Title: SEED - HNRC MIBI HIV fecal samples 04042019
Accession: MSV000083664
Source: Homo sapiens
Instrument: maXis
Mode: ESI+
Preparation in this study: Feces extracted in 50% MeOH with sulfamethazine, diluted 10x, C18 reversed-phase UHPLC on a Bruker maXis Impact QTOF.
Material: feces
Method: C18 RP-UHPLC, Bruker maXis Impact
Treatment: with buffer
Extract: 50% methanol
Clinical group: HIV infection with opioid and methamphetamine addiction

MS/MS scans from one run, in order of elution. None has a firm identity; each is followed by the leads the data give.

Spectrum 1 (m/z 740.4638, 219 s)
87.0465: 10
89.0613: 63 "C4H9O2+"
120.0813: 5
131.0695: 6
133.0877: 100 "C6H13O3+"
134.0896: 10
159.0949: 7
175.0983: 11 "C8H15O4+"
177.1140: 54 "C8H17O4+"
219.1250: 12 "C10H19O5+"
221.1376: 14
723.4360: 30
724.4372: 13
740.4634: 32 "C32H70NO17+ precursor"
ID: [M+NH4]+ of C32H66O17; best candidate, uncertain: HO-PEG16-OH, OCCOCCOCCOCCOCCOCCOCCOCCOCCOCCOCCOCCOCCOCCOCCOCCO. Confidence 0.67.
Possible structures for C32H66O17 [M+NH4]+ (probability): HO-PEG16-OH, OCCOCCOCCOCCOCCOCCOCCOCCOCCOCCOCCOCCOCCOCCOCCOCCO, p=0.67; none of these, p=0.33

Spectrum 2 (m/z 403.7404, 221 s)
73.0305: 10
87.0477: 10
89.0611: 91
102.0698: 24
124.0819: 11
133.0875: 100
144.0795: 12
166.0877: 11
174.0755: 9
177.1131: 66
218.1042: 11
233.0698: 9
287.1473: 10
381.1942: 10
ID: By mass alone: 133.0875 C6H13O3+, 89.0611 C4H9O2+. Commonly read as 133.0875 (polyethylene glycol unit), 89.0611 (polyethylene glycol unit), though other structures fit.

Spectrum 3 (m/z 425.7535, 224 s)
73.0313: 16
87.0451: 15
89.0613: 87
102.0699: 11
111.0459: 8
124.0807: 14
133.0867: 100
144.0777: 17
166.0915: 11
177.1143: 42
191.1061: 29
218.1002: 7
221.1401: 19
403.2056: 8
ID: By mass alone: 111.0459 C6H7O2+, 89.0613 C4H9O2+, 87.0451 C4H7O2+. Commonly read as 89.0613 (polyethylene glycol unit), though other structures fit.

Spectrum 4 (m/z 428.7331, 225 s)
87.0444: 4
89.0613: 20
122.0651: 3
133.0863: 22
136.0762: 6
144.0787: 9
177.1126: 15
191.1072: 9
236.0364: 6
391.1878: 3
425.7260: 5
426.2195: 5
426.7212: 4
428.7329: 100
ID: By mass alone: 89.0613 C4H9O2+, 87.0444 C4H7O2+. Commonly read as 89.0613 (polyethylene glycol unit), though other structures fit.

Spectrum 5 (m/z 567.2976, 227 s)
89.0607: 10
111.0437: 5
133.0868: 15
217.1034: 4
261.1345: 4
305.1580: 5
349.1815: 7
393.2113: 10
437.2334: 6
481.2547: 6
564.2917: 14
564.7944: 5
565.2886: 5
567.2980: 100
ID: By mass alone: 89.0607 C4H9O2+. Commonly read as 89.0607 (polyethylene glycol unit), though other structures fit.

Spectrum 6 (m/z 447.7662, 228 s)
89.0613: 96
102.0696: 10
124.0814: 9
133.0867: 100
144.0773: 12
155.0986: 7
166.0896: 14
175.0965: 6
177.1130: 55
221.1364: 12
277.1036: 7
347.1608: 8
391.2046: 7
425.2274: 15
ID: By mass alone: 144.0773 C5H10N3O2+, 89.0613 C4H9O2+. Commonly read as 89.0613 (polyethylene glycol unit), though other structures fit.

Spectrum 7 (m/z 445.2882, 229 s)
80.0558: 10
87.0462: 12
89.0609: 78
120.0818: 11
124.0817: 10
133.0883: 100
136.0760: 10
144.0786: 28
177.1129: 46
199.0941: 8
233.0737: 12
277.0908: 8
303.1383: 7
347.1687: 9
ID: By mass alone: 120.0818 C8H10N+, 89.0609 C4H9O2+. Commonly read as 89.0609 (polyethylene glycol unit), though other structures fit.

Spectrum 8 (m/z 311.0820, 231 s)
92.0508: 23 "C6H6N+"
108.0458: 39 "C6H6NO+"
127.0510: 4 "C5H7N2O2+"
141.0544: 5
154.0624: 10 "C6H8N3O2+"
155.0699: 7
156.0123: 38 "C6H6NO2S+"
156.0781: 100 "C6H10N3O2+"
157.0811: 7
173.0599: 10
218.0239: 9 "C6H8N3O4S+"
230.0801: 5
245.1050: 12 "C12H13N4O2+"
311.0813: 15 "C12H15N4O4S+ precursor"
ID: Likely Sulfadimethoxine, COc1cc(NS(=O)(=O)c2ccc(N)cc2)nc(OC)n1 (C12H14N4O4S, [M+H]+). Confidence 0.79.
Possible structures for C12H14N4O4S [M+H]+ (probability): Sulfadimethoxine, COc1cc(NS(=O)(=O)c2ccc(N)cc2)nc(OC)n1, p=0.79; sulphamoprine, COc1cc(OC)nc(NS(=O)(=O)c2ccc(N)cc2)n1, p=0.09; Sulfadoxine, COc1ncnc(NS(=O)(=O)c2ccc(N)cc2)c1OC, p=0.05; none of these, p=0.07

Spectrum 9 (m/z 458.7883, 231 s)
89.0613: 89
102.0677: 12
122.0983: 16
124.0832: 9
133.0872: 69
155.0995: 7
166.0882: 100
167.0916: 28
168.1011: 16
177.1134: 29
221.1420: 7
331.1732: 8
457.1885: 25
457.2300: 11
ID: By mass alone: 122.0983 C8H12N+, 89.0613 C4H9O2+. Commonly read as 89.0613 (polyethylene glycol unit), though other structures fit.

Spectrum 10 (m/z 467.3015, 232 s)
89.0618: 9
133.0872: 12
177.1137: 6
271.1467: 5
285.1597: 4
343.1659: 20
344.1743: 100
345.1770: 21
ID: Best ion formula, uncertain: C27H39N4O3+. A better scan would help confirm this.

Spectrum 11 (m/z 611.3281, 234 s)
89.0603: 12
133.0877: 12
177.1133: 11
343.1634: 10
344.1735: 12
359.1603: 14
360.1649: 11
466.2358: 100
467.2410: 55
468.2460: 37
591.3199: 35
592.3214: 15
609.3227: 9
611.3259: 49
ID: By mass alone: 133.0877 C6H13O3+, 89.0603 C4H9O2+.

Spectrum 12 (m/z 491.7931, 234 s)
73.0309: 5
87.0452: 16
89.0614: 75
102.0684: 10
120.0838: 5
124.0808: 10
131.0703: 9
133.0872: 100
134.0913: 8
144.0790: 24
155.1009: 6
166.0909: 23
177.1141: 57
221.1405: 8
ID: By mass alone: 89.0614 C4H9O2+, 87.0452 C4H7O2+. Commonly read as 89.0614 (polyethylene glycol unit), though other structures fit.

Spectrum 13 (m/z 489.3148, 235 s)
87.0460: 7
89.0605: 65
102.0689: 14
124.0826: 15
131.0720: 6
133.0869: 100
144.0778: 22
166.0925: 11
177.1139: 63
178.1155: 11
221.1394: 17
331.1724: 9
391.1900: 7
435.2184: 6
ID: By mass alone: 131.0720 C6H11O3+, 89.0605 C4H9O2+. Commonly read as 89.0605 (polyethylene glycol unit), though other structures fit.

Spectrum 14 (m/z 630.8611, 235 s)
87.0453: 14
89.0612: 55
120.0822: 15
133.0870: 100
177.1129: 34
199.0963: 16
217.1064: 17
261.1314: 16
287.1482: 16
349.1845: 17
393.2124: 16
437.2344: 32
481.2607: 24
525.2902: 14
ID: By mass alone: 120.0822 C8H10N+, 89.0612 C4H9O2+, 87.0453 C4H7O2+. Commonly read as 89.0612 (polyethylene glycol unit), though other structures fit.

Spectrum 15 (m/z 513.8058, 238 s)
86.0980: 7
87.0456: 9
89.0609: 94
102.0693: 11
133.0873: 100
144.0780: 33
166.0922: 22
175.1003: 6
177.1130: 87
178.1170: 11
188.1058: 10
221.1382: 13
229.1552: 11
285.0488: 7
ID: By mass alone: 89.0609 C4H9O2+, 87.0456 C4H7O2+, 86.0980 C5H12N+. Commonly read as 89.0609 (polyethylene glycol unit), though other structures fit.

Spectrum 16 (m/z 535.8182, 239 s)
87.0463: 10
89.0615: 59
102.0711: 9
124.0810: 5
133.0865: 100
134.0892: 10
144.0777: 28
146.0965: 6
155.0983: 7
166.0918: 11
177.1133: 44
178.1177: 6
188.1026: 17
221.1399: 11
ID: By mass alone: 144.0777 C5H10N3O2+, 89.0615 C4H9O2+. Commonly read as 89.0615 (polyethylene glycol unit), though other structures fit.

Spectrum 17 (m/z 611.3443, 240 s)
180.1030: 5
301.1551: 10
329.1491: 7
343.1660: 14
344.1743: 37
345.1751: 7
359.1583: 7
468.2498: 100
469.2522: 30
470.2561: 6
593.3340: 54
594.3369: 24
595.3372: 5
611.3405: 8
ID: C33H47N4O7+; most likely C33H46N4O7 as [M+H]+. No structure assigned.

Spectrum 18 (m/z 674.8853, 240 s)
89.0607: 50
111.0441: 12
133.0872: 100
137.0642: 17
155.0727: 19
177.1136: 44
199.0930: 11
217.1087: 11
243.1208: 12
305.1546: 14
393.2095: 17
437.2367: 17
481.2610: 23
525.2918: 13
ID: By mass alone: 89.0607 C4H9O2+. Commonly read as 89.0607 (polyethylene glycol unit), though other structures fit.

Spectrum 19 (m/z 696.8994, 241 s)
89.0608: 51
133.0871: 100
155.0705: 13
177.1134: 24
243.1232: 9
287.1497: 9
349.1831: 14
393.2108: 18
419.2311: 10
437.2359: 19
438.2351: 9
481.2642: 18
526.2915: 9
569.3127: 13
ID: By mass alone: 89.0608 C4H9O2+. Commonly read as 89.0608 (polyethylene glycol unit), though other structures fit.

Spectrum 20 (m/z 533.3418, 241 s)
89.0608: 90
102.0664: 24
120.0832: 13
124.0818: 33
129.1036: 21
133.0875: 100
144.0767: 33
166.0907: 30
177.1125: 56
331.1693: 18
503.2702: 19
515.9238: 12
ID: By mass alone: 133.0875 C6H13O3+, 102.0664 C3H8N3O+, 89.0608 C4H9O2+. Commonly read as 133.0875 (polyethylene glycol unit), 89.0608 (polyethylene glycol unit), though other structures fit.

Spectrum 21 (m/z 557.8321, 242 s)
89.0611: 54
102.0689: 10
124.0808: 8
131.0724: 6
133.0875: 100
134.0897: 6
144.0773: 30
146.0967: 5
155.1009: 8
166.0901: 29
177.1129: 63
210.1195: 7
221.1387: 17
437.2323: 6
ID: By mass alone: 144.0773 C5H10N3O2+, 133.0875 C6H13O3+, 131.0724 C6H11O3+, 89.0611 C4H9O2+. Commonly read as 133.0875 (polyethylene glycol unit), 89.0611 (polyethylene glycol unit), though other structures fit.

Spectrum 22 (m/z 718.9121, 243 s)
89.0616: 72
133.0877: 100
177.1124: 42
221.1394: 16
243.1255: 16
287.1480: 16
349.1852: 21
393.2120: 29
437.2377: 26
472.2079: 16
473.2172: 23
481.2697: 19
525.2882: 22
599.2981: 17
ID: By mass alone: 133.0877 C6H13O3+. Commonly read as 133.0877 (polyethylene glycol unit), though other structures fit.

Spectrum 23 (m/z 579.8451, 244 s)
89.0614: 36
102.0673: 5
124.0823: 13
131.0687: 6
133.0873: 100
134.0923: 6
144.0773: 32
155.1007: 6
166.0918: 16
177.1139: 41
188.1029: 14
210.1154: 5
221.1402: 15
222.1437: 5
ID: By mass alone: 144.0773 C5H10N3O2+, 89.0614 C4H9O2+. Commonly read as 89.0614 (polyethylene glycol unit), though other structures fit.

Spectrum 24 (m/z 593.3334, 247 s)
343.1663: 67
344.1735: 100 "C14H24N4O6+•"
345.1768: 22
468.2495: 20
469.2560: 17
470.2602: 5
591.3172: 6
593.3328: 36 "C33H45N4O6+ precursor"
ID: C33H45N4O6+; most likely C33H44N4O6 as [M+H]+. No structure assigned. Confidence 0.73.
Possible structures for C33H44N4O6 [M+H]+ (probability): CCC1=C(C)C(Cc2[nH]c(C=C3N=C(CC4NC(=O)C(C)C4CC)C(C)=C3CCC(=O)O)c(CCC(=O)O)c2C)NC1=O (in silico), p=0.16; none of these, p=0.84

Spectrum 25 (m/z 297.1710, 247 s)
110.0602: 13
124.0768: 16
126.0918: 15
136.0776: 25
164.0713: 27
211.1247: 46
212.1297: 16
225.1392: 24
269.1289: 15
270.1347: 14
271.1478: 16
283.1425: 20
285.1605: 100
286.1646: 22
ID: By mass alone: 136.0776 C8H10NO+. Commonly read as 136.0776 (tyrosine immonium), though other structures fit.

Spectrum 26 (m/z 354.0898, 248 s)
106.0664: 9
119.0611: 47 "C7H7N2+"
120.0633: 5
136.0766: 7 "C8H10NO+"
204.0644: 9
205.0706: 7 "C12H13OS+"
222.0736: 3
236.0368: 100
237.0397: 15
238.0979: 5
320.0990: 3
321.1090: 21 "C16H14F3N3O+•"
322.1112: 5
354.0884: 22 "C16H15F3N3OS+ precursor"
ID: Likely Cc1c(OCC(F)(F)F)ccnc1CSc1nc2ccccc2[nH]1 (C16H14F3N3OS, [M+H]+). Confidence 0.82.
Possible structures for C16H14F3N3OS [M+H]+ (probability): Cc1c(OCC(F)(F)F)ccnc1CSc1nc2ccccc2[nH]1, p=0.82; none of these, p=0.18

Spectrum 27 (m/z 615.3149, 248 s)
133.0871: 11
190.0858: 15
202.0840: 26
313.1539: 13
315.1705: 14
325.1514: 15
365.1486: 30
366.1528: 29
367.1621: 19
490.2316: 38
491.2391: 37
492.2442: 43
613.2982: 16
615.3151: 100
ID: Not annotated.

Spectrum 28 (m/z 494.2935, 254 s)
164.0740: 4
396.3263: 49
397.3320: 17
414.3377: 100 "C27H44NO2+"
415.3384: 23
416.3416: 3
494.2950: 10 "C27H44NO5S+ precursor"
ID: C27H44NO5S+; most likely C27H43NO5S as [M+H]+. No structure assigned. Confidence 0.81.

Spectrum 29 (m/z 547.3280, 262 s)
180.1035: 3
255.1472: 4
271.1449: 9 "C16H19N2O2+"
272.1544: 28 "C16H20N2O2+•"
297.1601: 19 "C13H21N4O4+"
298.1674: 100 "C13H22N4O4+•"
299.1728: 16
420.2286: 5
421.2347: 9
422.2454: 53 "C25H32N3O3+"
423.2460: 21
424.2501: 5
545.3116: 9
547.3299: 40 "C32H43N4O4+ precursor"
ID: Best ion formula, uncertain: C32H43N4O4+. A better scan would help confirm this. Confidence 0.71.
